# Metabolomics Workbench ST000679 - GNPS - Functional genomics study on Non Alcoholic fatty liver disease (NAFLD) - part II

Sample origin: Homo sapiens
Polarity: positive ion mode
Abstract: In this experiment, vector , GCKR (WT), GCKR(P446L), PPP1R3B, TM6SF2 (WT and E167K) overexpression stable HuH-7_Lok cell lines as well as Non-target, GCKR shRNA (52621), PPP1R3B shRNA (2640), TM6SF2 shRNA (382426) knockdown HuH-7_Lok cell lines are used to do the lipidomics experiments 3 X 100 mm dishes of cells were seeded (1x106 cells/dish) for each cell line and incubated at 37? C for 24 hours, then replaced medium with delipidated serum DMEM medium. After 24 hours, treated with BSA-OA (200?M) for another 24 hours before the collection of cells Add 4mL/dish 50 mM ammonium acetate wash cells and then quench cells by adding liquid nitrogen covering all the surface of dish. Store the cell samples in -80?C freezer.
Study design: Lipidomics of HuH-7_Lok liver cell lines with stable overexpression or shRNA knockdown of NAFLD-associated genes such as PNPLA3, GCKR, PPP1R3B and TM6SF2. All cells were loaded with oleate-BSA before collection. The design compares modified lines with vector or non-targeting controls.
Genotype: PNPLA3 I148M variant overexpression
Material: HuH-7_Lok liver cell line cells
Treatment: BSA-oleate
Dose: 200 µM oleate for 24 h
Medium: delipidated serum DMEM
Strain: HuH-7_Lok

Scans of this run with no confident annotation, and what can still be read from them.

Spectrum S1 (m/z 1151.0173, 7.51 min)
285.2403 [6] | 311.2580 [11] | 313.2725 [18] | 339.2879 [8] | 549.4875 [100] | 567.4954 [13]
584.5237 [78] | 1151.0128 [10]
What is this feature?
Composition C70H136NO10+; not identified further. This ion alone may not settle the call. Some main peaks are unassigned, so the spectrum may be mixed.

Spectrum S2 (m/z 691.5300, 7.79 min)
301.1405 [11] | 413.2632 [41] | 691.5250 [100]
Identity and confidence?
Best ion formula, uncertain: C43H72NaO5+. This ion alone may not settle the call.

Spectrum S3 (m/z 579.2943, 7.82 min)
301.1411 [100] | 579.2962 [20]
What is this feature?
Best ion formula, uncertain: C32H44NaO8+.
Peaks:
  301.1411: C16H22NaO4+
  579.2962: C32H44NaO8+ precursor

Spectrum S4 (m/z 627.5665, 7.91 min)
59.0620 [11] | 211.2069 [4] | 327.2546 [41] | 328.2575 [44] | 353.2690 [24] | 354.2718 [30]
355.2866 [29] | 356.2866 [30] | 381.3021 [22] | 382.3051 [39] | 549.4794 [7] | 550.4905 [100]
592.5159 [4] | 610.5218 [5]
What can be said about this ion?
Composition C37H75N2O5+; not identified further. This ion alone may not settle the call.

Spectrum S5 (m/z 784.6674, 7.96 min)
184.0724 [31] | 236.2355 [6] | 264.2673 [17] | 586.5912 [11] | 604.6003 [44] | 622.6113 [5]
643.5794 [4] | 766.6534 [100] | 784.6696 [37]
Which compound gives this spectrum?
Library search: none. No formula scored well. Mass differences fit H2O to 766.6534, C6H12O6 to 604.6003.

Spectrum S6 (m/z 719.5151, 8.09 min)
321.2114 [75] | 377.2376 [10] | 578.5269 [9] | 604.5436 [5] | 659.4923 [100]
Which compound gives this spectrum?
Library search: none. Formula candidates: C39H77O7P2+ 0.29. Mass differences fit C2H4O2 to 659.4923.

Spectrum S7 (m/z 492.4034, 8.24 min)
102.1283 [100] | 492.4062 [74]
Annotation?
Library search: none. Formula candidates: C30H54NO4+ 0.40. By mass alone: 102.1283 C6H16N+.

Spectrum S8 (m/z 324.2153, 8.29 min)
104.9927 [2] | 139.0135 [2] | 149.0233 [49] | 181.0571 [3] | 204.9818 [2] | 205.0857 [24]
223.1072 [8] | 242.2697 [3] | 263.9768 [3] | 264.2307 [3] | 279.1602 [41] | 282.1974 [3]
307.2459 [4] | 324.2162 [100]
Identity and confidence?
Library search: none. Formula candidates: C18H30NO4+ 0.22.

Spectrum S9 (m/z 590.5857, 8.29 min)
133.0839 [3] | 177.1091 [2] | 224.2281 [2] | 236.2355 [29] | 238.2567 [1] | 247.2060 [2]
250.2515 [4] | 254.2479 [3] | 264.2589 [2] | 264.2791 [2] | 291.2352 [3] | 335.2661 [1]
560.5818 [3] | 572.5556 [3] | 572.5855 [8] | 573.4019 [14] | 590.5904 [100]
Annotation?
Composition C39H76NO2+; not identified further. This scan alone may not settle the call.

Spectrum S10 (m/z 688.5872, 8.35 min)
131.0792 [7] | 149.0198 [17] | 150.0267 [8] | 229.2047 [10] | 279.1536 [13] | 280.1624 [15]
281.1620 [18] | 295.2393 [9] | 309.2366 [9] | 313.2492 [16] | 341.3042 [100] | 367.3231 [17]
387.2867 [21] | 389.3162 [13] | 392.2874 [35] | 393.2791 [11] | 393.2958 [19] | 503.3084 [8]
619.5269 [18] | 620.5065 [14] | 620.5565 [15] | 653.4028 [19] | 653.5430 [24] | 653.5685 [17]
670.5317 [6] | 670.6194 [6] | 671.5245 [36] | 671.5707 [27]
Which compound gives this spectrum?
Best ion formula, uncertain: C43H78NO5+.

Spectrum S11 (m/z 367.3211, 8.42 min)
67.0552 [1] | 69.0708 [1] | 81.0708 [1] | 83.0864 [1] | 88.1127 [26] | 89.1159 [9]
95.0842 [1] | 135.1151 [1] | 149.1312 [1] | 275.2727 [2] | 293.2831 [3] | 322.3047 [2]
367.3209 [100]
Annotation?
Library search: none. No formula scored well. By mass alone: 88.1127 C5H14N+, 83.0864 C6H11+.

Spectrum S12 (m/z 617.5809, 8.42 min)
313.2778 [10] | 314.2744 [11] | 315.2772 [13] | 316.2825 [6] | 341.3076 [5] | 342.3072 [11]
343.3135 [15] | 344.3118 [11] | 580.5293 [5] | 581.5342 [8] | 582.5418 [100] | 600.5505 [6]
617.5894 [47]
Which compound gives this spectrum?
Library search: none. Formula candidates: C36H77N2O5+ 0.60. Mass differences fit H2O + NH3 to 582.5418.

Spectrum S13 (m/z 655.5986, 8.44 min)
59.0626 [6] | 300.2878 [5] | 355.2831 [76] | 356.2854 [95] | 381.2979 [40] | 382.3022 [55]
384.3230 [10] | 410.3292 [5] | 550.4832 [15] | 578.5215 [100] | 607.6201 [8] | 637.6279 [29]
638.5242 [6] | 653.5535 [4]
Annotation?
Best ion formula, uncertain: C39H79N2O5+. This ion alone may not settle the call.

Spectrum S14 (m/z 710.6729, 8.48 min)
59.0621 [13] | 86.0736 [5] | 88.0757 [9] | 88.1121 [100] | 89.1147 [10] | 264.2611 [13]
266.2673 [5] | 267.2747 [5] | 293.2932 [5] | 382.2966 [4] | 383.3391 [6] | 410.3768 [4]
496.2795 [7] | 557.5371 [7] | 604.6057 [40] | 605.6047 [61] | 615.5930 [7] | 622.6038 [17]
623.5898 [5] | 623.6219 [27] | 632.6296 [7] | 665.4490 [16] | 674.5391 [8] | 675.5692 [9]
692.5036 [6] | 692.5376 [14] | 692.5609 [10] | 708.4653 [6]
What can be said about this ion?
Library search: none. No formula scored well. By mass alone: 88.1121 C5H14N+, 88.0757 C4H10NO+.

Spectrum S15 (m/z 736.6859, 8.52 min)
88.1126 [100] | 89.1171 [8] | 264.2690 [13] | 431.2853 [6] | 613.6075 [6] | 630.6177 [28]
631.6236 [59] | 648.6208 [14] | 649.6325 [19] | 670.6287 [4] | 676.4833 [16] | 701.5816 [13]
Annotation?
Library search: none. Formula candidates: C46H90NO5+ 0.12. By mass alone: 88.1126 C5H14N+.

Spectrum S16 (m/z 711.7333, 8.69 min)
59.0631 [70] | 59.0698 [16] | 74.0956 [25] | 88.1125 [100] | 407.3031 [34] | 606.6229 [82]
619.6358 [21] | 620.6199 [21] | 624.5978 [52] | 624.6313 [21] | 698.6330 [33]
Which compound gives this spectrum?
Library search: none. No formula scored well. By mass alone: 88.1125 C5H14N+, 74.0956 C4H12N+.

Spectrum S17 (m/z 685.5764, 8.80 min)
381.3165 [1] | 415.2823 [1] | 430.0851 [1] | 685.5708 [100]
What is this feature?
Best ion formula, uncertain: C42H78NaO5+. This ion alone may not settle the call.

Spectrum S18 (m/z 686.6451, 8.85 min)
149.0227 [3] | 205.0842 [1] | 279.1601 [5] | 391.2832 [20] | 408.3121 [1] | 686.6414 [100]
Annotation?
Best ion formula, uncertain: C43H85NNaO3+. This ion alone may not settle the call.

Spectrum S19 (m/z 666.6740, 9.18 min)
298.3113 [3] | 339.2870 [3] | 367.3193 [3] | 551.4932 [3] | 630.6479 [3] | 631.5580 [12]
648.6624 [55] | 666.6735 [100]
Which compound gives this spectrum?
A weak lead: Cer 43:0;O2, C43H87NO3, [M+H]+.
Peaks:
  298.3113: C19H40NO+
  339.2870: C21H39O3+
  648.6624: C43H86NO2+ (loss of H2O)
  666.6735: C43H88NO3+ precursor
